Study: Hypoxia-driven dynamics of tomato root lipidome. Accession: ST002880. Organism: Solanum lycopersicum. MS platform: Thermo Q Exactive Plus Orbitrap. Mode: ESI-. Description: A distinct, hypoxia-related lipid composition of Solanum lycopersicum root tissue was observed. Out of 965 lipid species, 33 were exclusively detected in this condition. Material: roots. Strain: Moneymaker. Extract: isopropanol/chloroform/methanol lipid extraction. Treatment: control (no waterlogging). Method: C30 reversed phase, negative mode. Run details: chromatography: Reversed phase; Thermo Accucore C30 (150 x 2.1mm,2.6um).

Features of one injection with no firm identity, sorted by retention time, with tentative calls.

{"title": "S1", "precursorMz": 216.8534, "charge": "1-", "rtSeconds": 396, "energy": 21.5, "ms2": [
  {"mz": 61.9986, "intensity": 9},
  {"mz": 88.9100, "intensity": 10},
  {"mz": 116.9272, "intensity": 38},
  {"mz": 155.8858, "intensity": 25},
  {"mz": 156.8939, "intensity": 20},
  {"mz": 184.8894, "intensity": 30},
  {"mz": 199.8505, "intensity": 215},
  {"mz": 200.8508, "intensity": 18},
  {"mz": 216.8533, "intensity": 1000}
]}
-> Reads as inorganic or metal-containing ion. Estimated probability 0.80.

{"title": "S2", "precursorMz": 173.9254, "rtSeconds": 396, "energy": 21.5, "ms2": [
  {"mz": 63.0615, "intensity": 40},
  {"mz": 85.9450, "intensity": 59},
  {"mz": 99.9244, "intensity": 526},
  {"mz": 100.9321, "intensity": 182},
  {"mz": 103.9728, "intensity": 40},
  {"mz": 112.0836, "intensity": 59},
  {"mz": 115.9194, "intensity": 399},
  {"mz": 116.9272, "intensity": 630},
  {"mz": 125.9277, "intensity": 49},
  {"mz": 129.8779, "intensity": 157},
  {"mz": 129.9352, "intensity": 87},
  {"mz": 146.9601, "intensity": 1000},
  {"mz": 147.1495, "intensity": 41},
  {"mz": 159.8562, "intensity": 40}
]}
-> Reads as inorganic or metal-containing ion. Estimated probability 0.80.

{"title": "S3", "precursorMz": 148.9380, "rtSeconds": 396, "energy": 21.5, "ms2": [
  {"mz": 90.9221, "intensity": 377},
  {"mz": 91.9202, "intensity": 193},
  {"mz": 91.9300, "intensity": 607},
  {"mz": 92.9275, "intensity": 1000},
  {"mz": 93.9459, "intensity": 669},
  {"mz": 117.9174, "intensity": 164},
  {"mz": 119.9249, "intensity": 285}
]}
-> Reads as inorganic or metal-containing ion. Estimated probability 0.80. The spectrum may be mixed.

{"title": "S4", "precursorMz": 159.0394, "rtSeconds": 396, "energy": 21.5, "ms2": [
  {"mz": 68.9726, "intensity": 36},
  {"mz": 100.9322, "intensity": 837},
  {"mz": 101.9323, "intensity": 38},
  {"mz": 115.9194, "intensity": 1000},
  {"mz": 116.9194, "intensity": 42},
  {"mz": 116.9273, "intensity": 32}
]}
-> Reads as inorganic or metal-containing ion. Estimated probability 0.80. The spectrum may be mixed.

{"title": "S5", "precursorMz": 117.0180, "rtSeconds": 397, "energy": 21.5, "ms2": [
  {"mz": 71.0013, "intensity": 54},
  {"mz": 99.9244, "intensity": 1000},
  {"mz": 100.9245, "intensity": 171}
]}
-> Reads as inorganic or metal-containing ion. Estimated probability 0.80. The spectrum may be mixed.

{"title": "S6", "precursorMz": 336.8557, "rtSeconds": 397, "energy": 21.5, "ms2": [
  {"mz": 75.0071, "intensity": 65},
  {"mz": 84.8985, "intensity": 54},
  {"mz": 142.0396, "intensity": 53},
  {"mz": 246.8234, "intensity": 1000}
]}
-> Reads as inorganic or metal-containing ion. This scan alone may not settle the call. Estimated probability 0.78.

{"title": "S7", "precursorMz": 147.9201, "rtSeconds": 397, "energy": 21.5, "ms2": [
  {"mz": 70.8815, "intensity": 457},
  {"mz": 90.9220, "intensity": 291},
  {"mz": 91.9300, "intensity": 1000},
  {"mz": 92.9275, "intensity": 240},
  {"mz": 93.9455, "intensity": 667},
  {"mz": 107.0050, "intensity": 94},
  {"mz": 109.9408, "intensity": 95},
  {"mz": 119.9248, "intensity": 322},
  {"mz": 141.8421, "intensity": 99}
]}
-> Reads as inorganic or metal-containing ion. Estimated probability 0.80.

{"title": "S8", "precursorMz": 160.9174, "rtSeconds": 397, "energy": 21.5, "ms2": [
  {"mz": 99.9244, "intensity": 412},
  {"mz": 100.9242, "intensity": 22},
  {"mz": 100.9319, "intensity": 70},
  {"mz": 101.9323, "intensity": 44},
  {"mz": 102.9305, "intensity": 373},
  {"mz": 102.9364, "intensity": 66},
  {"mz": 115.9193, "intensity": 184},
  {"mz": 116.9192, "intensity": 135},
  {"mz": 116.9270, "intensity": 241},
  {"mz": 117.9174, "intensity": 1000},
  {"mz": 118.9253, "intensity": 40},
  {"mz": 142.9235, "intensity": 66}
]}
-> Reads as inorganic or metal-containing ion. Estimated probability 0.80. The spectrum may be mixed.

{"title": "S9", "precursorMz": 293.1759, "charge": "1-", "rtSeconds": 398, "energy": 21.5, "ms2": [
  {"mz": 55.0718, "intensity": 32},
  {"mz": 70.9124, "intensity": 105},
  {"mz": 70.9165, "intensity": 88},
  {"mz": 71.0123, "intensity": 50},
  {"mz": 117.9592, "intensity": 30},
  {"mz": 124.1650, "intensity": 30},
  {"mz": 132.0696, "intensity": 32},
  {"mz": 180.7913, "intensity": 33},
  {"mz": 200.8576, "intensity": 223},
  {"mz": 220.1462, "intensity": 108, "label": "C14H20O2-•"},
  {"mz": 221.1542, "intensity": 586, "label": "C14H21O2- (C3H4O2 lost)"},
  {"mz": 236.1051, "intensity": 1000, "label": "C13H16O4-•"},
  {"mz": 293.1767, "intensity": 493, "label": "precursor"}
]}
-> Composition C17H25O4-; not identified further. This scan alone may not settle the call. Estimated probability 0.97.

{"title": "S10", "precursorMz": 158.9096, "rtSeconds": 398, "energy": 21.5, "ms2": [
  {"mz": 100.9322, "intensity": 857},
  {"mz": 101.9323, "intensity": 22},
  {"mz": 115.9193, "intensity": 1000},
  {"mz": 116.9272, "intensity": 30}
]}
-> Reads as inorganic or metal-containing ion. Estimated probability 0.80. The spectrum may be mixed.

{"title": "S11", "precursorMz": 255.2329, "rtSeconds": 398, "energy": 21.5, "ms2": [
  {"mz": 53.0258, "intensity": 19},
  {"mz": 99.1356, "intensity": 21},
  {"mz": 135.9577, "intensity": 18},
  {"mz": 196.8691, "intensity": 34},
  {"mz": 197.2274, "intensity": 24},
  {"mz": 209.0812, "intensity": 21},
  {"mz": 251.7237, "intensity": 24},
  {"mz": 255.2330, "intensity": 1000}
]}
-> Best ion formula, uncertain: C16H31O2-.

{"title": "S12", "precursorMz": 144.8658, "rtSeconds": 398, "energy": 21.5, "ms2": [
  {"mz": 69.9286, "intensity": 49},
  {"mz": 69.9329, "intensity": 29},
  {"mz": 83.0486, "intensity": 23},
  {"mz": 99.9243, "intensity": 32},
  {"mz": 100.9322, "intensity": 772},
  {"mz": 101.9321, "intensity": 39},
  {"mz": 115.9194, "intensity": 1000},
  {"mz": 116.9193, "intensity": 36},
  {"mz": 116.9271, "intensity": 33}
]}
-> Reads as inorganic or metal-containing ion. Estimated probability 0.80. The spectrum may be mixed.

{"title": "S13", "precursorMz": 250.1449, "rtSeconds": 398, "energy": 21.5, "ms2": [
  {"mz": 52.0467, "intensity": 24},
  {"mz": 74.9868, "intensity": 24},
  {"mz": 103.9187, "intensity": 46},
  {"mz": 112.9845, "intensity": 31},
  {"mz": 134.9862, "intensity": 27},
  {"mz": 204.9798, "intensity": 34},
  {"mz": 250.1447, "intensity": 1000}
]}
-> Reads as inorganic or metal-containing ion. Estimated probability 0.80.

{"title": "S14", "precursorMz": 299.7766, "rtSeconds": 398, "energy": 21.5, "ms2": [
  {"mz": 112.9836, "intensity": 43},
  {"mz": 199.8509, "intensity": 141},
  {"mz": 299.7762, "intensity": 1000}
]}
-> Reads as inorganic or metal-containing ion. This scan alone may not settle the call. Estimated probability 0.78.

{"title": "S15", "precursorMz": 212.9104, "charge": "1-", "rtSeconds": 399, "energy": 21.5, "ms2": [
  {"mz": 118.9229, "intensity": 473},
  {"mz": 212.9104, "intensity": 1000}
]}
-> Reads as inorganic or metal-containing ion. Estimated probability 0.80.

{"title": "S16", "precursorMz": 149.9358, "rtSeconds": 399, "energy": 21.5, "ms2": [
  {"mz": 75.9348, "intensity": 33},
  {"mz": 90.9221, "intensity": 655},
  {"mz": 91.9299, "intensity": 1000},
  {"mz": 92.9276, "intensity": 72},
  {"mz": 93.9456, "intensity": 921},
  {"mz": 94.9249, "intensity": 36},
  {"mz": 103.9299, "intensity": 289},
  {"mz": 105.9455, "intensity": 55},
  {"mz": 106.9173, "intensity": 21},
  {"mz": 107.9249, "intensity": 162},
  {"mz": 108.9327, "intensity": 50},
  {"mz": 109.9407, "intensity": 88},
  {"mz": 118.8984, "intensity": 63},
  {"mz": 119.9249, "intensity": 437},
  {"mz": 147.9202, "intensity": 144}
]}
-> Reads as inorganic or metal-containing ion. Estimated probability 0.80.

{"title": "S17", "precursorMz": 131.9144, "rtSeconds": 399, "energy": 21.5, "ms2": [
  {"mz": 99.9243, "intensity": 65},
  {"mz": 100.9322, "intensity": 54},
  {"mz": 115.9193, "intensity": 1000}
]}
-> Reads as inorganic or metal-containing ion. This scan alone may not settle the call. Estimated probability 0.78.

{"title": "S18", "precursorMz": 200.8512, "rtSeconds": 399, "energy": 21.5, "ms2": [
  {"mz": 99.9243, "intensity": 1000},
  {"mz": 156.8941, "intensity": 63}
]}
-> Reads as inorganic or metal-containing ion. This scan alone may not settle the call. Estimated probability 0.78. The spectrum may be mixed.

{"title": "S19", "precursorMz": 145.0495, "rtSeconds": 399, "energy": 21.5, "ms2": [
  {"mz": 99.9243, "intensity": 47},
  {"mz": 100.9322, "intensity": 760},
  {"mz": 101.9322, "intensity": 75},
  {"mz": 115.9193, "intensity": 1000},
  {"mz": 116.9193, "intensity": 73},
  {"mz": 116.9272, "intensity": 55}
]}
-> Reads as inorganic or metal-containing ion. Estimated probability 0.80. The spectrum may be mixed.

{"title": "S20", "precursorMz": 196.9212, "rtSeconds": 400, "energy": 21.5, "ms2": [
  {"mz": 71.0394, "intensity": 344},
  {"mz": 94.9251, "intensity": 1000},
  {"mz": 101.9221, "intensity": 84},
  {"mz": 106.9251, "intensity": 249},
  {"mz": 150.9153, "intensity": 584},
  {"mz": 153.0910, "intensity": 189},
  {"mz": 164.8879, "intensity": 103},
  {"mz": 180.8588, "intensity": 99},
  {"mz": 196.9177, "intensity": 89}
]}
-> Reads as inorganic or metal-containing ion. This scan alone may not settle the call. Estimated probability 0.78.

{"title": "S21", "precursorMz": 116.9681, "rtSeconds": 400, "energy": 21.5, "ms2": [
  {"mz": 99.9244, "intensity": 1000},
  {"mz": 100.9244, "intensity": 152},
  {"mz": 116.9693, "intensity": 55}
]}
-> Reads as inorganic or metal-containing ion. This scan alone may not settle the call. Estimated probability 0.78. The spectrum may be mixed.

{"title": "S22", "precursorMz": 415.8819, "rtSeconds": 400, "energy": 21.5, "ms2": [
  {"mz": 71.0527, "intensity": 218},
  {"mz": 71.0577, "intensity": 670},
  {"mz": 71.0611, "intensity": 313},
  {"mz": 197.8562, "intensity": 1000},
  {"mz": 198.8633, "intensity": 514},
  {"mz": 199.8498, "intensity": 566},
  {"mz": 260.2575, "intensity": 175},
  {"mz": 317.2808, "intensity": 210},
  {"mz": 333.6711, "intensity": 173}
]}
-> Reads as inorganic or metal-containing ion. This scan alone may not settle the call. Estimated probability 0.78.

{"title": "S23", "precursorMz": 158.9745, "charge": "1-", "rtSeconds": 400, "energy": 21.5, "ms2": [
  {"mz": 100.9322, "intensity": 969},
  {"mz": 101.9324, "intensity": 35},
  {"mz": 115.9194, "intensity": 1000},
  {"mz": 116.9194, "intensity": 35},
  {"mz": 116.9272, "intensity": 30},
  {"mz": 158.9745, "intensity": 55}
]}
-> Reads as inorganic or metal-containing ion. Estimated probability 0.80.

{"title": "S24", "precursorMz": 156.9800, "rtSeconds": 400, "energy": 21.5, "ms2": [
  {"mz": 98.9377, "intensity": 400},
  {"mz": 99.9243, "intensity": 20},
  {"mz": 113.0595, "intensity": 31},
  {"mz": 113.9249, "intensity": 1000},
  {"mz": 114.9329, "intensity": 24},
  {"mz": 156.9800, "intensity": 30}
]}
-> Reads as inorganic or metal-containing ion. Estimated probability 0.80.

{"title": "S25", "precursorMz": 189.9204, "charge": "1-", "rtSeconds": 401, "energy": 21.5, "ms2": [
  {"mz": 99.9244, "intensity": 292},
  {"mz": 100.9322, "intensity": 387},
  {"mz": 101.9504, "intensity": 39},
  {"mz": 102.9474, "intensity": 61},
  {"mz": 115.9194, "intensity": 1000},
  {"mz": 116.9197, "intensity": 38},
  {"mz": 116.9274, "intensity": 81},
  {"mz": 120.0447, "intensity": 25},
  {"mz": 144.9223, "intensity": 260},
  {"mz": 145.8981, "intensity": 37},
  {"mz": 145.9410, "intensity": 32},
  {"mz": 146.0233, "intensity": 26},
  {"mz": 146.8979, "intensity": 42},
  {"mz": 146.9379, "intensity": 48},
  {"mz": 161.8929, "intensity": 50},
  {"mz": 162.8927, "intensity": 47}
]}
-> Reads as inorganic or metal-containing ion. Estimated probability 0.80.
